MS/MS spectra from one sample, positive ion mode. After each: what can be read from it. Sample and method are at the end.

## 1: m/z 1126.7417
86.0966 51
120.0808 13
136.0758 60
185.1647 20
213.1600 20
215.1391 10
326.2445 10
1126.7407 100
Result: Fragments with one fitting formula: 120.0808 C8H10N+, 86.0966 C5H12N+. Often a marker: 120.0808 (phenylalanine immonium), 86.0966 (leucine or isoleucine immonium); isomers are possible. Elutes at 8.3 min.

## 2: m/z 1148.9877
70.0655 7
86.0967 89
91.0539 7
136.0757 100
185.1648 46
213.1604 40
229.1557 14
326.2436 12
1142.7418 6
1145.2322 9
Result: Fragments with one fitting formula: 91.0539 C7H7+, 86.0967 C5H12N+, 70.0655 C4H8N+. Often a marker: 86.0967 (leucine or isoleucine immonium); isomers are possible. Elutes at 8.3 min.

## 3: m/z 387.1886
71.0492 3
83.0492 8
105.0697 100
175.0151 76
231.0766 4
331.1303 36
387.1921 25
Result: Best ion formula, uncertain: C21H27N2O5+. Elutes at 10.2 min.
Possible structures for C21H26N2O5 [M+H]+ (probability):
0.20 COc1cc(C(=O)N(CCCC(=O)O)C(=O)C(C)C(C)C)c2ccccc2n1
0.80 not listed
Peaks:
83.0492: C5H7O+
105.0697: C8H9+
331.1303: C17H19N2O5+ loss of C4H8
387.1921: precursor

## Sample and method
Sample origin: Orbicella faveolata
Mass spectrometer: impact II
Preparation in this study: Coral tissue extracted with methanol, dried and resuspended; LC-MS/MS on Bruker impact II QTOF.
Sample: material: coral tissue extract; time: Fall; setting: Sand; treatment: amoxicillin; health: healthy (SCTLD absent)
Dataset: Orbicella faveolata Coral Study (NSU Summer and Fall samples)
